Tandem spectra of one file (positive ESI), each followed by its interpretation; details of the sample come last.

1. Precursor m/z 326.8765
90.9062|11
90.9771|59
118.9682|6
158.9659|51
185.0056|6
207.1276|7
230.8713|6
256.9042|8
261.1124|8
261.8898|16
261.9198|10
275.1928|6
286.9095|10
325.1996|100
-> Reads as inorganic or metal-containing ion. Confidence 0.65. It comes off at 608 s.

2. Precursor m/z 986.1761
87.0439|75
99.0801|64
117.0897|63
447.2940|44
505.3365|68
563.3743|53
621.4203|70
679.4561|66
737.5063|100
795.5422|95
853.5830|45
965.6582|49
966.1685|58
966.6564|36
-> Precursor loses HF to 966.1685. By mass alone: 99.0801 C6H11O+, 87.0439 C4H7O2+. It comes off at 605 s.

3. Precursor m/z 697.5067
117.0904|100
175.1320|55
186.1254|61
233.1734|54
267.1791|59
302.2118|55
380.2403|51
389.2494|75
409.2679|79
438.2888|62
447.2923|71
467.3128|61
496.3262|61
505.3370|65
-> Unknown. It comes off at 635 s.

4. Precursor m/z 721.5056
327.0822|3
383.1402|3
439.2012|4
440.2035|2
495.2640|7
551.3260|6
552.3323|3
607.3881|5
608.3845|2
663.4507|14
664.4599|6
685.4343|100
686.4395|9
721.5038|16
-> Ion formula probably C44H70N2O4P+. This ion alone may not settle the call. Much of the strong signal is not assigned to this ion. It comes off at 616 s.

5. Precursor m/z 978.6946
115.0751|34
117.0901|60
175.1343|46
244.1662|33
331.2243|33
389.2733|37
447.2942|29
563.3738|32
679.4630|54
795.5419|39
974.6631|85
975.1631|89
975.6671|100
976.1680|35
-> By mass alone: 115.0751 C6H11O2+. It comes off at 599 s.

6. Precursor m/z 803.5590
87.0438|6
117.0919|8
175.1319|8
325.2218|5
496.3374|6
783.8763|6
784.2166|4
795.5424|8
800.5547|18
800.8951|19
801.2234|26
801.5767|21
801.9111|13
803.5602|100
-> By mass alone: 87.0438 C4H7O2+. It comes off at 614 s.

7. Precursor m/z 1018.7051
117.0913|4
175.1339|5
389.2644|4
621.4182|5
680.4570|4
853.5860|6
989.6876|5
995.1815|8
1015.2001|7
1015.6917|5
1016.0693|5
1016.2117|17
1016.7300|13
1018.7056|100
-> By mass alone: 117.0913 C6H13O2+. It comes off at 609 s.

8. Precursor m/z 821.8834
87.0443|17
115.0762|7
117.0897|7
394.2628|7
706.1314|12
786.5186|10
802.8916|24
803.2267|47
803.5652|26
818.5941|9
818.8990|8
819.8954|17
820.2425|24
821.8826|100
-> By mass alone: 87.0443 C4H7O2+. It comes off at 633 s.

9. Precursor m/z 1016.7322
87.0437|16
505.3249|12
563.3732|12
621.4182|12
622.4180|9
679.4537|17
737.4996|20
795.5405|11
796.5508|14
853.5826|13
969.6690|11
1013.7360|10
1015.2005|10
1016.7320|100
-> By mass alone: 87.0437 C4H7O2+. It comes off at 620 s.

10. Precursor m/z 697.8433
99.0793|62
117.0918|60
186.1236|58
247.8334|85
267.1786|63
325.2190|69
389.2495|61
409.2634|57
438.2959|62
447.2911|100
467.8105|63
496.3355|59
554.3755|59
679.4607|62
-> Not annotated. It comes off at 638 s.

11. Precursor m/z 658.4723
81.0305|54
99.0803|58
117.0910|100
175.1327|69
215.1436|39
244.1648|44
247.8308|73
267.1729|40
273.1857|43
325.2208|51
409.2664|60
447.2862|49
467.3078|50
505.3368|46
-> By mass alone: 117.0910 C6H13O2+, 99.0803 C6H11O+. It comes off at 601 s.

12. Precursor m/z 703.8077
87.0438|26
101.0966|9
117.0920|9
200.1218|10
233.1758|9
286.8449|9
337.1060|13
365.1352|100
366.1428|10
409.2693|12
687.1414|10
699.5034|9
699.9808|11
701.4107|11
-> By mass alone: 101.0966 C6H13O+, 87.0438 C4H7O2+. It comes off at 623 s.

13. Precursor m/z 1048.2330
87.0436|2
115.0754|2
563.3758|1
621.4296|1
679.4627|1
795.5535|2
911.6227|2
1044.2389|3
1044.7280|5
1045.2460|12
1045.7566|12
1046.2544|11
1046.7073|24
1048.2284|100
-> By mass alone: 115.0754 C6H11O2+, 87.0436 C4H7O2+. It comes off at 632 s.

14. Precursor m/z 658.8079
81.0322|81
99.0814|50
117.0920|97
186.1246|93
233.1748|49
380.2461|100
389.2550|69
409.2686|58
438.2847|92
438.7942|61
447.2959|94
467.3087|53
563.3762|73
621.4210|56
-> Unassigned. It comes off at 601 s.

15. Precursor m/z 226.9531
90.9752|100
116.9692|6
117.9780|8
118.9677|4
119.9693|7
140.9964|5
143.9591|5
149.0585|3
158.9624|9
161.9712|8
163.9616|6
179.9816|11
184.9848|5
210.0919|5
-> Reads as inorganic or metal-containing ion. Confidence 0.80. It comes off at 624 s.

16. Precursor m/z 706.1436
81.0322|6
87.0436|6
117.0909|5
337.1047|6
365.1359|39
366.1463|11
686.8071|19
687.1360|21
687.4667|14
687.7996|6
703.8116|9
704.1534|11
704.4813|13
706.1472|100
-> By mass alone: 117.0909 C6H13O2+, 87.0436 C4H7O2+. It comes off at 623 s.

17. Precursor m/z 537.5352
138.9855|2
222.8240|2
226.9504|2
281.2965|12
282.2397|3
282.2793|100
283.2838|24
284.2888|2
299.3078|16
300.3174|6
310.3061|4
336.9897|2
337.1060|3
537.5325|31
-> Tentatively N-[2-(hexadecanoylamino)ethyl]hexadecanamide, CCCCCCCCCCCCCCCC(=O)NCCNC(=O)CCCCCCCCCCCCCCC or a related isomer (C34H68N2O2, [M+H]+). This scan alone may not settle the call. Confidence 0.70. It comes off at 625 s.
Peak assignments: 282.2793 = C18H36NO+; 537.5325 = C34H69N2O2+ precursor
Candidates for C34H68N2O2 [M+H]+, with the chance of each: N-[2-(hexadecanoylamino)ethyl]hexadecanamide, CCCCCCCCCCCCCCCC(=O)NCCNC(=O)CCCCCCCCCCCCCCC (0.70); something else (0.30)

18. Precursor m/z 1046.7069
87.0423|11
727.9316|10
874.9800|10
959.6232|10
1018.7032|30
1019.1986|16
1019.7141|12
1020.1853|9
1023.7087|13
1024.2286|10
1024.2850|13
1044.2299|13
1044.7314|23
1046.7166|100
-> No confident match or formula. It comes off at 622 s.

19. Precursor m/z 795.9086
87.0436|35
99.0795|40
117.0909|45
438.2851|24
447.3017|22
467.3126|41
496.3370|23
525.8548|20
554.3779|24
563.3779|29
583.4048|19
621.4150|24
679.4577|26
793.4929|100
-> By mass alone: 117.0909 C6H13O2+, 87.0436 C4H7O2+. It comes off at 622 s.

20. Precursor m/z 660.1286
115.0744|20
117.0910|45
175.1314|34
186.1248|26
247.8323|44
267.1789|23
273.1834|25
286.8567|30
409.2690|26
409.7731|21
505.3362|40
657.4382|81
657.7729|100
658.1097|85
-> By mass alone: 117.0910 C6H13O2+. It comes off at 597 s.

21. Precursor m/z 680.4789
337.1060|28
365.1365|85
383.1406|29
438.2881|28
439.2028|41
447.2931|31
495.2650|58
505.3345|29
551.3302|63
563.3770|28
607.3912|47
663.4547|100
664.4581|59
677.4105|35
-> [M+NH4]+ of C42H63O4P, probably Tris(2,4-di-tert-butylphenyl)phosphate, CC(C)(C)c1ccc(OP(=O)(Oc2ccc(C(C)(C)C)cc2C(C)(C)C)Oc2ccc(C(C)(C)C)cc2C(C)(C)C)c(C(C)(C)C)c1. It comes off at 617 s.

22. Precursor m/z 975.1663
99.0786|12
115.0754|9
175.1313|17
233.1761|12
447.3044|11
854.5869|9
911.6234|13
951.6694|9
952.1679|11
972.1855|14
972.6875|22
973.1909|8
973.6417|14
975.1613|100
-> By mass alone: 115.0754 C6H11O2+. It comes off at 596 s.

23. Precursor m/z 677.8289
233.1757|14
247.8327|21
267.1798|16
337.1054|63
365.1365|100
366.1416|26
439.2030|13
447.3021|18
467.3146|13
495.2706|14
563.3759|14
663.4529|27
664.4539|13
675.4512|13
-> Not annotated. It comes off at 615 s.

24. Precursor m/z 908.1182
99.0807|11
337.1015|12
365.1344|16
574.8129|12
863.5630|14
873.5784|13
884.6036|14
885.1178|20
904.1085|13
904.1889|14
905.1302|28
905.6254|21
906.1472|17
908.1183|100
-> By mass alone: 99.0807 C6H11O+. It comes off at 609 s.

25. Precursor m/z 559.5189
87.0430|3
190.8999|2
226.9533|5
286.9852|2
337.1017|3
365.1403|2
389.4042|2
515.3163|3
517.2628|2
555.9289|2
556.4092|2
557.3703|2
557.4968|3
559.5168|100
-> Ion formula probably C34H68N2NaO2+. This ion alone may not settle the call. It comes off at 624 s.

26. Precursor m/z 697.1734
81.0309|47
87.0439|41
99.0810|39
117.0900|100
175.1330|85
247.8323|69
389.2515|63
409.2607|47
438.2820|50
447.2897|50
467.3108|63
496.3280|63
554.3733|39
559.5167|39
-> By mass alone: 99.0810 C6H11O+, 87.0439 C4H7O2+. It comes off at 633 s.

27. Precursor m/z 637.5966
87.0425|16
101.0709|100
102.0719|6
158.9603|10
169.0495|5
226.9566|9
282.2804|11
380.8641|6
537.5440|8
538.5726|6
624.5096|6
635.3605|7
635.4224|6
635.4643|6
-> By mass alone: 169.0495 C8H9O4+, 101.0709 C4H9N2O+. It comes off at 630 s.

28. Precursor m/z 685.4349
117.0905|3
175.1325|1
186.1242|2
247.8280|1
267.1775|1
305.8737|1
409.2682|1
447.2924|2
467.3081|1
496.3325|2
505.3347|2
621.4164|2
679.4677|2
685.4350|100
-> Ion formula probably C42H63NaO4P+. This ion alone may not settle the call. It comes off at 616 s.

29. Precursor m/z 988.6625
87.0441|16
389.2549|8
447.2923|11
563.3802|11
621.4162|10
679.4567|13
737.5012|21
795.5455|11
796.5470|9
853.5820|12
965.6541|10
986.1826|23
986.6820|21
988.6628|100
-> By mass alone: 87.0441 C4H7O2+. It comes off at 605 s.

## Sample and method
Organism or sample type: Homo sapiens
Acquired on: maXis
Material: feces
Title: Danone fermentation study
Keywords: fecal, fermentation, fermented foods
Repository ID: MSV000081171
